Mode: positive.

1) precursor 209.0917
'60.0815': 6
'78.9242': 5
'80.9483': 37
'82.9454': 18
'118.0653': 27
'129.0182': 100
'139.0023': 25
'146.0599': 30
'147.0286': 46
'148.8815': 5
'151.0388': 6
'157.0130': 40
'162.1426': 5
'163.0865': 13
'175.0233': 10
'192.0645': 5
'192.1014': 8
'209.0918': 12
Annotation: Composition C10H13N2O3+; not identified further. This scan alone may not settle the call. Much of the strong signal is not assigned to this ion. RT 25 s.

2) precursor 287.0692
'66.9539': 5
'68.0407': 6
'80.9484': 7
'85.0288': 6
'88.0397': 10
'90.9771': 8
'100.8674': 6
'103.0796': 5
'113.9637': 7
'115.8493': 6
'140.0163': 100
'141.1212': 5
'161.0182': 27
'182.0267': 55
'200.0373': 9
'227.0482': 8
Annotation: Tentative formulas, best first: C11H15N2O5S+ (score 0.35, explains 51%). Small ions: 88.0397 C3H6NO2+, 85.0288 C4H5O2+. RT 28 s.

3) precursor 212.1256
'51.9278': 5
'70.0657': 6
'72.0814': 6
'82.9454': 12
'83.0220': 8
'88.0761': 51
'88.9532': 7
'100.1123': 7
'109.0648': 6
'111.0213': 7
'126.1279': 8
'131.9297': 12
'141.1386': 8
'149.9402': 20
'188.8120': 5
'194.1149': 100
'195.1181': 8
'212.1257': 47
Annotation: Tentative formulas, best first: C9H19NNaO3+ (score 0.18, explains 42%). Mass differences fit H2O to 194.1149. Small ions: 126.1279 C8H16N+, 100.1123 C6H14N+, 88.0761 C4H10NO+. RT 146 s.

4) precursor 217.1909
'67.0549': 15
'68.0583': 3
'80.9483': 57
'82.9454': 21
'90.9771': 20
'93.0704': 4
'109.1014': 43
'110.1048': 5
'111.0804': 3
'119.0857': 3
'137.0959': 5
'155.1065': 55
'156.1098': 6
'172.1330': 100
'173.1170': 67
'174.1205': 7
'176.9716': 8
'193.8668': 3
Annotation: Tentative composition C11H25N2O2+. This ion alone may not settle the call. Much of the strong signal is not assigned to this ion. RT 149 s.

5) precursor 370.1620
'62.0608': 25 = C2H8NO+
'67.0549': 16 = C5H7+
'80.9483': 10
'82.0562': 8
'90.9772': 8
'109.1014': 37 = C8H13+
'110.1049': 8
'155.0104': 11 = C3H8O5P+
'155.1063': 14 = C9H15O2+
'173.1170': 20 = C9H17O3+
'180.1377': 18 = C11H18NO+
'219.0961': 10
'229.1432': 100 = C12H21O4+
'230.1463': 19
'309.1091': 8 = C12H22O7P+
'334.1404': 16
'345.8255': 8
'352.1508': 20
Annotation: Likely formula C14H28NO8P ([M+H]+, ion C14H29NO8P+). Confidence 0.95. RT 150 s.

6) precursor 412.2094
'54.0778': 5
'60.0460': 5
'80.9484': 8
'86.0969': 17 = C5H12N+
'90.9770': 16
'104.1072': 100 = C5H14NO+
'124.9999': 9 = C2H6O4P+
'147.8415': 7
'184.0732': 97 = C5H15NO4P+
'252.9281': 6
'279.0004': 6
'294.2552': 7
'353.0741': 12
'394.1975': 10
'412.2081': 19 = C17H35NO8P+ precursor
Annotation: Tentatively the lipid LPC 9:1;O (C17H34NO8P, [M+H]+). Confidence 0.73. RT 153 s.

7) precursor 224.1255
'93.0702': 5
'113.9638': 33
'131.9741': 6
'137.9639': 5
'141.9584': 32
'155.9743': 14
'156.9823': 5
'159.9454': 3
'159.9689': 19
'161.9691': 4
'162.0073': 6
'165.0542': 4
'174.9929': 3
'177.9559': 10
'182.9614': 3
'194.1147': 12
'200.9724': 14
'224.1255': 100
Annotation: Composition C10H19NNaO3+; not identified further. This ion alone may not settle the call. Much of the strong signal is not assigned to this ion. RT 167 s.

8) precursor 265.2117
'59.0499': 5 = C3H7O+
'71.0497': 6 = C4H7O+
'79.0548': 2
'80.9484': 4
'82.9453': 3
'90.9769': 2
'95.0859': 3
'107.0856': 3
'109.1014': 7 = C8H13+
'111.0806': 2
'128.9535': 12
'131.0702': 3
'135.0803': 3
'137.0961': 13 = C9H13O+
'154.1224': 15 = C9H16NO+
'172.1331': 2
'186.1486': 100 = C10H20NO2+
'187.1518': 10
Annotation: Tentative composition C12H29N2O4+. This ion alone may not settle the call. Confidence 0.60. RT 168 s.

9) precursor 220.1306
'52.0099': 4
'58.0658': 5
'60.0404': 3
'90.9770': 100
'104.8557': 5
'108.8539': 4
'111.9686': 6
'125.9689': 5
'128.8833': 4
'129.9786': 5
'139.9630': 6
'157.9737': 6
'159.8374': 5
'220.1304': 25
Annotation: Tentative composition C11H19NNaO2+. This ion alone may not settle the call. Much of the strong signal is not assigned to this ion. RT 194 s.

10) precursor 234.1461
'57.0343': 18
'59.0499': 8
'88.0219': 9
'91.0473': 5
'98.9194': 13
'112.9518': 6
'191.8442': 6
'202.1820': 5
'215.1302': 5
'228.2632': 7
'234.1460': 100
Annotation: Composition C12H21NNaO2+; not identified further. This ion alone may not settle the call. RT 204 s.

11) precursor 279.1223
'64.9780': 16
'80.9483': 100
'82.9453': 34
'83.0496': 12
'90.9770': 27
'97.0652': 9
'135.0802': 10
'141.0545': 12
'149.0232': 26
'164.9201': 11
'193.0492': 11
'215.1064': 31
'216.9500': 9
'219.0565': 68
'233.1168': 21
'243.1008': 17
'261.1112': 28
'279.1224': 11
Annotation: Tentative composition C15H19O5+. RT 206 s.

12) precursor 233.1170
'63.0387': 4
'63.9518': 4
'75.0556': 4
'77.9936': 5
'81.9972': 4
'95.8873': 4
'96.9221': 31
'98.9191': 11
'121.0284': 16 = C7H5O2+
'149.0595': 100 = C9H9O2+
'152.9468': 5
'164.7930': 5
'164.9202': 14
'164.9301': 9
'203.8666': 4
'205.1220': 62 = C13H17O2+
'206.1249': 5
'233.1171': 14 = C14H17O3+ precursor
Annotation: Tentative composition C14H17O3+. The call may need more than this one scan. Confidence 0.84. RT 243 s.
Ranked candidates for C14H18O4 [M+H-H2O]+: 5-(4-ethoxyphenyl)-3-methyl-5-oxopentanoic acid, CCOc1ccc(C(=O)CC(C)CC(=O)O)cc1 0.34 | not listed 0.66

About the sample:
Sample origin: Homo sapiens
Mass spectrometer: Q Exactive
Material: blood plasma
Data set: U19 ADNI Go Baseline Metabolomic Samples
Keywords: plasma
